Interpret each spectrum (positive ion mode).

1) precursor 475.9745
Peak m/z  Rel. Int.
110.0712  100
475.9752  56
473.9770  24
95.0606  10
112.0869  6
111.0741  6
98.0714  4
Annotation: Low-mass fragments fit 112.0869 C5H10N3+, 110.0712 C5H8N3+, 95.0606 C5H7N2+. Often a marker: 110.0712 (histidine immonium); isomers are possible. Eluted at 6.5 min.

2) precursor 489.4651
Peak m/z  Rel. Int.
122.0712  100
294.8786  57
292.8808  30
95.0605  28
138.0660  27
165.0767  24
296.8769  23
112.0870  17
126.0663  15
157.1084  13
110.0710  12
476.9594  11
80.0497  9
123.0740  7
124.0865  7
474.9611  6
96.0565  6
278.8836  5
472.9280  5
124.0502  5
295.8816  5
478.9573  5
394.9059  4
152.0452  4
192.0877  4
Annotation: Low-mass fragments fit 157.1084 C6H13N4O+, 138.0660 C6H8N3O+, 126.0663 C5H8N3O+, 124.0865 C6H10N3+, 124.0502 C5H6N3O+, 122.0712 C6H8N3+, 112.0870 C5H10N3+, 110.0710 C5H8N3+, 95.0605 C5H7N2+, 80.0497 C5H6N+. Eluted at 6.5 min.

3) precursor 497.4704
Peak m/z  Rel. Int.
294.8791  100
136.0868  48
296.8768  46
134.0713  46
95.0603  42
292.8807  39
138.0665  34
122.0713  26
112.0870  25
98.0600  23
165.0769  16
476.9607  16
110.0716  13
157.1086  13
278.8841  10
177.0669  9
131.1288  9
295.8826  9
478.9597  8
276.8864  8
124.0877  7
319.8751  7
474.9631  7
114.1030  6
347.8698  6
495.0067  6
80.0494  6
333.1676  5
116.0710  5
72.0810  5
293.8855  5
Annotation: Low-mass fragments fit 157.1086 C6H13N4O+, 138.0665 C6H8N3O+, 136.0868 C7H10N3+, 134.0713 C7H8N3+, 131.1288 C5H15N4+, 122.0713 C6H8N3+, 116.0710 C5H10NO2+, 112.0870 C5H10N3+, 110.0716 C5H8N3+, 98.0600 C5H8NO+, 95.0603 C5H7N2+, 80.0494 C5H6N+, 72.0810 C4H10N+. Eluted at 6.6 min.

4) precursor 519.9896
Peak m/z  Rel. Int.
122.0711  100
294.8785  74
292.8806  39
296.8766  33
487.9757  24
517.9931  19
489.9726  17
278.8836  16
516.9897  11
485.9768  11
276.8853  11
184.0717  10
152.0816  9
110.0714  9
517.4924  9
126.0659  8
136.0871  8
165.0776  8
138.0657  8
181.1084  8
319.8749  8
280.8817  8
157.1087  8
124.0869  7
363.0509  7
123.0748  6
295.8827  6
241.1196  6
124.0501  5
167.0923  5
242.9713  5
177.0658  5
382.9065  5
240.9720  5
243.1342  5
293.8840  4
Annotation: Low-mass fragments fit 157.1087 C6H13N4O+, 152.0816 C7H10N3O+, 138.0657 C6H8N3O+, 136.0871 C7H10N3+, 126.0659 C5H8N3O+, 124.0869 C6H10N3+, 124.0501 C5H6N3O+, 122.0711 C6H8N3+, 110.0714 C5H8N3+. Eluted at 6.6 min.

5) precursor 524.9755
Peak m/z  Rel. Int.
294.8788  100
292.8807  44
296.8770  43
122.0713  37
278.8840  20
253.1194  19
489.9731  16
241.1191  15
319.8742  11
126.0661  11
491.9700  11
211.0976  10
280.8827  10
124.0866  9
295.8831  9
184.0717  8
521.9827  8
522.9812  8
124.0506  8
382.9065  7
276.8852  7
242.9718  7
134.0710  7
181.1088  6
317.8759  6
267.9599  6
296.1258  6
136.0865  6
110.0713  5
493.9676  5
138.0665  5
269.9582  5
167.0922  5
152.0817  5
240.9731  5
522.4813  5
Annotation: Low-mass fragments fit 136.0865 C7H10N3+, 134.0710 C7H8N3+, 126.0661 C5H8N3O+, 124.0866 C6H10N3+, 124.0506 C5H6N3O+, 122.0713 C6H8N3+, 110.0713 C5H8N3+. Eluted at 6.6 min.

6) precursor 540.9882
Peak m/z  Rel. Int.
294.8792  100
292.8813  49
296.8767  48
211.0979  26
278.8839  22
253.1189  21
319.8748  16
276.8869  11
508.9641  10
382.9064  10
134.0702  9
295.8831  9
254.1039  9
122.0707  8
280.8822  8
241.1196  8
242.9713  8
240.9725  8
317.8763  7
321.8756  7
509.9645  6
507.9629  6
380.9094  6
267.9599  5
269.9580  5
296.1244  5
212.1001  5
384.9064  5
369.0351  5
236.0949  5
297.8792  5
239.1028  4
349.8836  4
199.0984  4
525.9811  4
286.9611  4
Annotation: Reads as inorganic or metal-containing ion. Confidence 0.80. Eluted at 6.6 min.

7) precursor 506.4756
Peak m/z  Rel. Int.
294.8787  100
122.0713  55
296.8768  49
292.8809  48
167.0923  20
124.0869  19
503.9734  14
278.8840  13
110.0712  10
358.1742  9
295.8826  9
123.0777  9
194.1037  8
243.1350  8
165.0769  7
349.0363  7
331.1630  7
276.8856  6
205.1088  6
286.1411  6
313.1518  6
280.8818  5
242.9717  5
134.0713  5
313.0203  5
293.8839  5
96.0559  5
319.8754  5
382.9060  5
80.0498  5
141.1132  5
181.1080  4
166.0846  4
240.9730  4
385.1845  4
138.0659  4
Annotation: Low-mass fragments fit 134.0713 C7H8N3+, 124.0869 C6H10N3+, 122.0713 C6H8N3+, 110.0712 C5H8N3+. Eluted at 6.6 min.

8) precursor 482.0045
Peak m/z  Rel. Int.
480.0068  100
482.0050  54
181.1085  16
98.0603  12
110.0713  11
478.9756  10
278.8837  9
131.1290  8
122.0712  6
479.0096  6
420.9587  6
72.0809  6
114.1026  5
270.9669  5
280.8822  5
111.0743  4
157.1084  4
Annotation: Low-mass fragments fit 131.1290 C5H15N4+, 122.0712 C6H8N3+, 114.1026 C5H12N3+, 110.0713 C5H8N3+, 98.0603 C5H8NO+, 72.0809 C4H10N+. Eluted at 6.6 min.

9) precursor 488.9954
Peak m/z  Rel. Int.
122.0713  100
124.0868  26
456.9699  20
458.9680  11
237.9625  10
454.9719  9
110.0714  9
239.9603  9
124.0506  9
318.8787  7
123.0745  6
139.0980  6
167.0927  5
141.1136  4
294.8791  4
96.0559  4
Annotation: Precursor loses CH4O to 456.9699. Low-mass fragments fit 139.0980 C6H11N4+, 124.0868 C6H10N3+, 124.0506 C5H6N3O+, 122.0713 C6H8N3+, 110.0714 C5H8N3+. Eluted at 6.6 min.

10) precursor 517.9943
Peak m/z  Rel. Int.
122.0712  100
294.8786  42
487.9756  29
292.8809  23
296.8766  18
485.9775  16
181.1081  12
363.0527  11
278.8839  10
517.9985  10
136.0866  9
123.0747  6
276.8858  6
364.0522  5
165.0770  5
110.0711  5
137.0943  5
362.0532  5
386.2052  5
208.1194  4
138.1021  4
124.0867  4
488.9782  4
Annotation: Low-mass fragments fit 136.0866 C7H10N3+, 122.0712 C6H8N3+, 110.0711 C5H8N3+. Eluted at 6.6 min.

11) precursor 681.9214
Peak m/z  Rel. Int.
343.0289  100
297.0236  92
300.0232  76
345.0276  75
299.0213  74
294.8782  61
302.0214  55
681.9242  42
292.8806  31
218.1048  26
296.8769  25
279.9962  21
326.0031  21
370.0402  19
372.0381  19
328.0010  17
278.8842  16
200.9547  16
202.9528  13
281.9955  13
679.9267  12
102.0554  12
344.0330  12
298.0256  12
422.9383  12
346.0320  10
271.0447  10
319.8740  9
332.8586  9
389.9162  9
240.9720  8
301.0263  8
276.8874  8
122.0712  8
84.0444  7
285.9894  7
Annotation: Low-mass fragments fit 122.0712 C6H8N3+, 102.0554 C4H8NO2+, 84.0444 C4H6NO+. Eluted at 6.6 min.

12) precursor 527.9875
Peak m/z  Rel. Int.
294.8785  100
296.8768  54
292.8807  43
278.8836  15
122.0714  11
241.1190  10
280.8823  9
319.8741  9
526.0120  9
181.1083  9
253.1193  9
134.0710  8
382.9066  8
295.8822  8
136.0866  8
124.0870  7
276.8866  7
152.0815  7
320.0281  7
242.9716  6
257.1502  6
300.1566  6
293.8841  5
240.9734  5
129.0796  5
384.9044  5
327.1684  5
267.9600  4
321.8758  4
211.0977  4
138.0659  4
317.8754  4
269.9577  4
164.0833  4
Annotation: Low-mass fragments fit 152.0815 C7H10N3O+, 136.0866 C7H10N3+, 134.0710 C7H8N3+, 124.0870 C6H10N3+, 122.0714 C6H8N3+. Eluted at 6.7 min.

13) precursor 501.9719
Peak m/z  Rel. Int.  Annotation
294.8786  100
122.0712  71  C6H8N3+
292.8808  65  C8H7Br2O2+
296.8770  35
243.1349  18
167.0925  15  C7H11N4O+
124.0868  13  C6H10N3+
278.8841  13
286.1411  12
313.0206  12  C15H12BrN3+•
313.1517  11
110.0712  9  C5H8N3+
382.9066  9
165.0768  8  C7H9N4O+
295.8821  8
276.8861  8  C8H7Br2O+
501.9730  7  precursor
123.0778  7
319.8748  7
358.1733  7
312.0208  7
201.1133  7  C11H13N4+
231.1354  6
194.1037  6  C8H12N5O+
331.1624  6
160.0869  5  C9H10N3+
314.0204  5
80.0496  5  C5H6N+
293.8839  5
349.0358  5
317.8759  5  C9H6Br2NO2+
267.9598  5  C10H7BrNO3+
215.1039  5
240.9729  5  C7H6BrN4O+
134.0712  5  C7H8N3+
380.9084  4  C10H11Br2N2O4+
Annotation: Ion C16H18Br2N5O4+, likely [M+H]+ of C16H17Br2N5O4; structure open. Confidence 0.89. Eluted at 6.7 min.
Candidates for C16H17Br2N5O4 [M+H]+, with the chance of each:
  Aplysinamisine i, COC1=C(Br)C(O)C2(C=C1Br)CC(C(=O)NCC=Cc1cnc(N)[nH]1)=NO2 28%
  COc1c(Br)cc(CC(=NO)C(=O)NCC=Cc2cnc(N)[nH]2)c(O)c1Br (in silico) 10%
  none of these 62%

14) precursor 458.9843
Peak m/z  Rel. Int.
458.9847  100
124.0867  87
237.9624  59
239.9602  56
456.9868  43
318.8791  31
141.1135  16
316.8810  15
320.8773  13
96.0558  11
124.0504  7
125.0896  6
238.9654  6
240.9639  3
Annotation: Reads as inorganic or metal-containing ion. Confidence 0.80. Eluted at 6.7 min.

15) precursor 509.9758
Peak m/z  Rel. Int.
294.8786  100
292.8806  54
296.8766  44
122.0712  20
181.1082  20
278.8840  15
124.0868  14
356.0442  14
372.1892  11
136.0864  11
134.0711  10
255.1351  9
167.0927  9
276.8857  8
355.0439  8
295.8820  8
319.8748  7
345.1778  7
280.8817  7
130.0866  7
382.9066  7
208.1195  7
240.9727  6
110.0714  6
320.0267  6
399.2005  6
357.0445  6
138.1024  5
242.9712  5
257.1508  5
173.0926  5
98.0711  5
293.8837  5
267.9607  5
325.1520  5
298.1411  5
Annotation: Low-mass fragments fit 173.0926 C7H13N2O3+, 167.0927 C7H11N4O+, 138.1024 C7H12N3+, 136.0864 C7H10N3+, 134.0711 C7H8N3+, 130.0866 C6H12NO2+, 124.0868 C6H10N3+, 122.0712 C6H8N3+, 110.0714 C5H8N3+, 98.0711 C4H8N3+. Eluted at 6.7 min.

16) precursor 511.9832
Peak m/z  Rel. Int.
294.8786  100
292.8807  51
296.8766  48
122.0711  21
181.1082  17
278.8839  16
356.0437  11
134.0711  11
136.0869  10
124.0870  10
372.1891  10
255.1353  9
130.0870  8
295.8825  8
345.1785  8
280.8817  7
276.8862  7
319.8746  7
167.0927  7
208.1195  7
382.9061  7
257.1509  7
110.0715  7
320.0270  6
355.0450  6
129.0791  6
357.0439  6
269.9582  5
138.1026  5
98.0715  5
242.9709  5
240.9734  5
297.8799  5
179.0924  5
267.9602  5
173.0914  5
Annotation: Low-mass fragments fit 167.0927 C7H11N4O+, 138.1026 C7H12N3+, 136.0869 C7H10N3+, 134.0711 C7H8N3+, 124.0870 C6H10N3+, 122.0711 C6H8N3+, 110.0715 C5H8N3+, 98.0715 C4H8N3+. Eluted at 6.7 min.

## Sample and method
Organism: Aplysina (sponge)
Method: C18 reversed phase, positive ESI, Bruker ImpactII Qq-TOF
Extract: dichloromethane-methanol (1:1)
Setting: Florida Keys
Material: frozen sponge tissue
Study: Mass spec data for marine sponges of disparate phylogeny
